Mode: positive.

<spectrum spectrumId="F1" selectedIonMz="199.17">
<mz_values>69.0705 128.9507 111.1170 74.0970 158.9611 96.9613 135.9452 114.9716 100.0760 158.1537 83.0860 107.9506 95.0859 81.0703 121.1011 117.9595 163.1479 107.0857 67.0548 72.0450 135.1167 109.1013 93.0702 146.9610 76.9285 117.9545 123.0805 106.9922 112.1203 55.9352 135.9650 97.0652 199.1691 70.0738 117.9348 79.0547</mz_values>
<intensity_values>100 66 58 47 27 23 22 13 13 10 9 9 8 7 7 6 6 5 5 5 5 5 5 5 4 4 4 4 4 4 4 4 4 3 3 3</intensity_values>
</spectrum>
Small ions: 111.1170 C8H15+. Formula: undetermined. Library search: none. It comes off at 40.7 min.

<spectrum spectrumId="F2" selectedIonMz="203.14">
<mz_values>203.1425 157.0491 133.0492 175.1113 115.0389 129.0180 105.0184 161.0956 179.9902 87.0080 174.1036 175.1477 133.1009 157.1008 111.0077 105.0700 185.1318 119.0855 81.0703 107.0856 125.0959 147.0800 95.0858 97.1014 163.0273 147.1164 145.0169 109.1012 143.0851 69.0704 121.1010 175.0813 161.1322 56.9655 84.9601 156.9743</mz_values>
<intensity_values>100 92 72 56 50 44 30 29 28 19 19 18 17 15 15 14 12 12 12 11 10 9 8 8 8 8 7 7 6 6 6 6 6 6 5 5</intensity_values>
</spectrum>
Small ions: 161.1322 C12H17+, 157.1008 C12H13+, 147.1164 C11H15+, 143.0851 C11H11+, 133.1009 C10H13+, 125.0959 C8H13O+, 115.0389 C5H7O3+, 109.1012 C8H13+, 107.0856 C8H11+, 97.1014 C7H13+, 95.0858 C7H11+, 87.0080 C3H3O3+. Formula: undetermined. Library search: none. It comes off at 40.6 min.

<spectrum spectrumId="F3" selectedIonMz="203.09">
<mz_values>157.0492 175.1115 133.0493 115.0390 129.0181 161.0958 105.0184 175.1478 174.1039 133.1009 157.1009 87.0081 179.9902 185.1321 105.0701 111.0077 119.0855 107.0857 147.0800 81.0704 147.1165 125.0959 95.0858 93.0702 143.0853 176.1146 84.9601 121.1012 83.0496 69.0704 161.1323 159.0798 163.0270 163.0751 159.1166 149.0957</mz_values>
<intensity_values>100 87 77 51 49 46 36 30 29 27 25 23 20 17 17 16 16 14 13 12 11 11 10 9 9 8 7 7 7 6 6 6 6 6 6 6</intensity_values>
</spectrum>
Small ions: 157.1009 C12H13+, 157.0492 C7H9O4+, 149.0957 C10H13O+, 143.0853 C11H11+, 133.1009 C10H13+, 133.0493 C5H9O4+, 129.0181 C5H5O4+, 125.0959 C8H13O+, 119.0855 C9H11+, 115.0390 C5H7O3+, 105.0701 C8H9+, 105.0184 C3H5O4+, 95.0858 C7H11+, 93.0702 C7H9+. Formula: undetermined. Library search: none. It comes off at 40.7 min.

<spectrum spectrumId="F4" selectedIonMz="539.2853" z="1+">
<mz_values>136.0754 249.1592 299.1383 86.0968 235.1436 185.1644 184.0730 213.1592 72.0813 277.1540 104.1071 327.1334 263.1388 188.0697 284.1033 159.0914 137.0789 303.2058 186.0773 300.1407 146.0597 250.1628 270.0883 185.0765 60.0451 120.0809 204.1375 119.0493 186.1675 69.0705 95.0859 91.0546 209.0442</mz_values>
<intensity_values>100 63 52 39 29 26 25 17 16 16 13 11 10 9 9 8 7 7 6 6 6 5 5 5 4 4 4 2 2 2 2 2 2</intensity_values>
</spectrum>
Small ions: 159.0914 C10H11N2+, 136.0754 C8H10NO+, 104.1071 C5H14NO+. Commonly read as 136.0754 (tyrosine immonium), though other structures fit. Formula: undetermined. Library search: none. It comes off at 40.7 min.

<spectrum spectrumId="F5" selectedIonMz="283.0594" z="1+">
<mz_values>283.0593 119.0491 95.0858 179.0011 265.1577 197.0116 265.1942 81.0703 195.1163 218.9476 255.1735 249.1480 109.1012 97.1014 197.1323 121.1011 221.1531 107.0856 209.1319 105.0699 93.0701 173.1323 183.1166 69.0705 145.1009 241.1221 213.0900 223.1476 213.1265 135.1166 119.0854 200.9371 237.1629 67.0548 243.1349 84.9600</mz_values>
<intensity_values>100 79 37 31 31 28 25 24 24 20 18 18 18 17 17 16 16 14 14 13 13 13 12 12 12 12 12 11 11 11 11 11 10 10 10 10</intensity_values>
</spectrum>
Small ions: 105.0699 C8H9+, 97.1014 C7H13+, 95.0858 C7H11+, 93.0701 C7H9+. Formula: undetermined. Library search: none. It comes off at 40.8 min.

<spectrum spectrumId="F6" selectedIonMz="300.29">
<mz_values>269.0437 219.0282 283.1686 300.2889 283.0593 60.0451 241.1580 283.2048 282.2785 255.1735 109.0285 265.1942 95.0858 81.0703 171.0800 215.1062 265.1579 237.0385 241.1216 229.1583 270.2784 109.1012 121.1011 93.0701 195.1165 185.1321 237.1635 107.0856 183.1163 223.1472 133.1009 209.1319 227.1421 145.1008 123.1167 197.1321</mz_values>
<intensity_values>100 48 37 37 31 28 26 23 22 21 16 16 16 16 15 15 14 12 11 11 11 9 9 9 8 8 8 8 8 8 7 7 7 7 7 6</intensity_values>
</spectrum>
Small ions: 95.0858 C7H11+, 93.0701 C7H9+. Formula: undetermined. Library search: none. It comes off at 40.7 min.

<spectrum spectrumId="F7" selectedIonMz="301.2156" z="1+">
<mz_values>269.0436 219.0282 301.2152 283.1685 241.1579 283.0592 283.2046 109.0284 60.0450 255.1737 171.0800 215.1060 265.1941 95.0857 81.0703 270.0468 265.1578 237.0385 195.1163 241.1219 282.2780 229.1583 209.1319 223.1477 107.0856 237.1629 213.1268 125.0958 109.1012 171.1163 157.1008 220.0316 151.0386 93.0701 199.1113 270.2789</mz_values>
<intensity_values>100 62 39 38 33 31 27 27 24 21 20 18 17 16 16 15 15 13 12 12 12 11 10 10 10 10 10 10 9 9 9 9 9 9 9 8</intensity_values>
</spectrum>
Small ions: 171.1163 C13H15+, 157.1008 C12H13+, 125.0958 C8H13O+, 109.1012 C8H13+, 109.0284 C6H5O2+, 107.0856 C8H11+, 95.0857 C7H11+, 93.0701 C7H9+. Formula: undetermined. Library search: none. It comes off at 40.6 min.

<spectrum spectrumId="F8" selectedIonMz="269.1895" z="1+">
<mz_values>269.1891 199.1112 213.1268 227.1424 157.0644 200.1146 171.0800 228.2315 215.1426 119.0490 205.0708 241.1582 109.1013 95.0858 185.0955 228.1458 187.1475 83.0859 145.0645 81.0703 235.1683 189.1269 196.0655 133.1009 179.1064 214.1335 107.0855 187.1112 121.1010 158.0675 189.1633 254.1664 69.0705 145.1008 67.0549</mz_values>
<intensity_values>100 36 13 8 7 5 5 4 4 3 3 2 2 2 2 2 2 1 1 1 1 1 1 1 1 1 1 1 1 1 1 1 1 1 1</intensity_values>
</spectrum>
Small ions: 109.1013 C8H13+, 95.0858 C7H11+. Formula: undetermined. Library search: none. It comes off at 40.8 min.

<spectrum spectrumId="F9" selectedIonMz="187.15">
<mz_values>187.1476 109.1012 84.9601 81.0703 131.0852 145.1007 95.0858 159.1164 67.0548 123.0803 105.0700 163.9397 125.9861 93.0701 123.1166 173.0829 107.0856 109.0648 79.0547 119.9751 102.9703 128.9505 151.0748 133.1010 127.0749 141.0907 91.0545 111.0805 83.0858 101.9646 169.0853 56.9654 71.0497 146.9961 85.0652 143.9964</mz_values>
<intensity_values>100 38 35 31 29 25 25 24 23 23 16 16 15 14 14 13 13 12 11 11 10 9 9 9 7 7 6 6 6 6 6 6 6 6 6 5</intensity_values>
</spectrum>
Small ions: 109.1012 C8H13+, 107.0856 C8H11+, 105.0700 C8H9+, 95.0858 C7H11+, 93.0701 C7H9+, 91.0545 C7H7+, 83.0858 C6H11+. Commonly read as 91.0545 (benzyl or tropylium), though other structures fit. Formula: undetermined. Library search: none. It comes off at 40.8 min.

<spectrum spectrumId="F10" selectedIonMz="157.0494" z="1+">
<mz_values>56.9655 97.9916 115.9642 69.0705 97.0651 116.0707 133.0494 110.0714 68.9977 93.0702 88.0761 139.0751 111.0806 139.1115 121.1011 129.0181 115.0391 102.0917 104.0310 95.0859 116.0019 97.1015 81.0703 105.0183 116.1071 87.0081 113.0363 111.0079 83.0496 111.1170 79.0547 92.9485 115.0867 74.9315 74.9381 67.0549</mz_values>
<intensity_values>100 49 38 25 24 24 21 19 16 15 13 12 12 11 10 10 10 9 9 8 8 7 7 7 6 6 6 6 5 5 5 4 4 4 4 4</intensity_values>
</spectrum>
Small ions: 129.0181 C5H5O4+, 115.0391 C5H7O3+, 111.0079 C5H3O3+, 105.0183 C3H5O4+, 97.0651 C6H9O+. Formula: undetermined. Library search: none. It comes off at 40.7 min.

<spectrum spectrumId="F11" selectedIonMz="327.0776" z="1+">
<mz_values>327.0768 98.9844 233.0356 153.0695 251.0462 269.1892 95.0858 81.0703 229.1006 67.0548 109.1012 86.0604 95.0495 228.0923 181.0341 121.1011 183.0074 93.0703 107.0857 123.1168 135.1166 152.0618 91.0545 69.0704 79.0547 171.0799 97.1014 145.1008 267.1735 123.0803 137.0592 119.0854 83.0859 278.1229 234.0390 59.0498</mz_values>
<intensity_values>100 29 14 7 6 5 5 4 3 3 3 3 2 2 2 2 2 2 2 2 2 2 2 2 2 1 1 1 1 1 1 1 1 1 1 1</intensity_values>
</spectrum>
Small ions: 171.0799 C12H11O+, 145.1008 C11H13+, 123.1168 C9H15+, 109.1012 C8H13+, 107.0857 C8H11+, 97.1014 C7H13+, 95.0858 C7H11+, 95.0495 C6H7O+, 91.0545 C7H7+. Formula: undetermined. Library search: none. It comes off at 40.6 min.

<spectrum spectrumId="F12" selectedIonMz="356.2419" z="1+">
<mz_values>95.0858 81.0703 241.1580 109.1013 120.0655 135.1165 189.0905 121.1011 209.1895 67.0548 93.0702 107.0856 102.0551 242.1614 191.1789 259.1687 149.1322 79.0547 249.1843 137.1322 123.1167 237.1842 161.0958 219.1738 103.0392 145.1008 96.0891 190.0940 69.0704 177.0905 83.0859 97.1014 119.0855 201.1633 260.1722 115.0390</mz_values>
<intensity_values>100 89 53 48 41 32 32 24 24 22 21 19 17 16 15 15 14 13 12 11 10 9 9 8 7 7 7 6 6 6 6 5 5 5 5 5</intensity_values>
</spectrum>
Small ions: 149.1322 C11H17+, 145.1008 C11H13+, 137.1322 C10H17+, 135.1165 C10H15+, 123.1167 C9H15+, 120.0655 C4H10NO3+, 119.0855 C9H11+, 109.1013 C8H13+, 107.0856 C8H11+, 103.0392 C4H7O3+, 102.0551 C4H8NO2+, 97.1014 C7H13+, 95.0858 C7H11+, 93.0702 C7H9+. Formula: undetermined. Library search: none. It comes off at 40.7 min.

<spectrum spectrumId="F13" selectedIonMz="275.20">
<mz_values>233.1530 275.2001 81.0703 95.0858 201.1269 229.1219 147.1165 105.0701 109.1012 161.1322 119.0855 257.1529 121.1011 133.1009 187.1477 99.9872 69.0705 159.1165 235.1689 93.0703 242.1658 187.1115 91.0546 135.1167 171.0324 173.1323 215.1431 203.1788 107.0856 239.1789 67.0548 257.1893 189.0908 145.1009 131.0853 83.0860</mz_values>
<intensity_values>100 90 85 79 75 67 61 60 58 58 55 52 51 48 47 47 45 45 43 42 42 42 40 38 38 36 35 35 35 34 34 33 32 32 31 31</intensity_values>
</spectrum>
Small ions: 173.1323 C13H17+, 161.1322 C12H17+, 159.1165 C12H15+, 147.1165 C11H15+, 145.1009 C11H13+, 135.1167 C10H15+, 133.1009 C10H13+, 131.0853 C10H11+, 119.0855 C9H11+, 109.1012 C8H13+, 107.0856 C8H11+, 105.0701 C8H9+, 95.0858 C7H11+, 91.0546 C7H7+. Commonly read as 91.0546 (benzyl or tropylium), though other structures fit. Formula: undetermined. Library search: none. It comes off at 40.6 min.

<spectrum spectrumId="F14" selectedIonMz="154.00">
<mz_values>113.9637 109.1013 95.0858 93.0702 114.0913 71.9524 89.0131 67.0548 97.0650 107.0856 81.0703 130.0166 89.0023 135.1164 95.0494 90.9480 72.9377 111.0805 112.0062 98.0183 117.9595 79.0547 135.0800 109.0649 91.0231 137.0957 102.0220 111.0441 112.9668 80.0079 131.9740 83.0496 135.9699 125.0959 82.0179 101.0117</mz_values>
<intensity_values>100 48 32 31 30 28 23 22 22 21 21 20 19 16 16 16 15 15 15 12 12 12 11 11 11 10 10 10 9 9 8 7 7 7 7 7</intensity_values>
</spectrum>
Formula: undetermined. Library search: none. It comes off at 40.7 min.

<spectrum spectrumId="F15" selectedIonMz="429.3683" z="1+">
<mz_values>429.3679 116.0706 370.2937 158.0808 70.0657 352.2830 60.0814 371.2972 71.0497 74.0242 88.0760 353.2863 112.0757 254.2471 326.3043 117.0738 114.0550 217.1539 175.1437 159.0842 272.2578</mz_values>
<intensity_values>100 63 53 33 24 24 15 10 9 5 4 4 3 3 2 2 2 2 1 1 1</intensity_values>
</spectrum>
Small ions: 158.0808 C7H12NO3+, 116.0706 C5H10NO2+, 112.0757 C6H10NO+, 88.0760 C4H10NO+. Formula: undetermined. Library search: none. It comes off at 40.7 min.

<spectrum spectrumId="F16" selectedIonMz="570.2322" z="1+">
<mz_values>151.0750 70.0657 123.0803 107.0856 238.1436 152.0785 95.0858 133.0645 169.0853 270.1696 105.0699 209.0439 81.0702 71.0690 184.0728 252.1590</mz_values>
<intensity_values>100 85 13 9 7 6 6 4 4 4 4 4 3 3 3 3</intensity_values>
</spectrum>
Small ions: 123.0803 C8H11O+, 107.0856 C8H11+, 95.0858 C7H11+. Formula: undetermined. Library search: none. It comes off at 40.7 min.

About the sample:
Sample origin: Aspergillus wentii
Instrument: Q Exactive
Project: FAC-MS A terreus
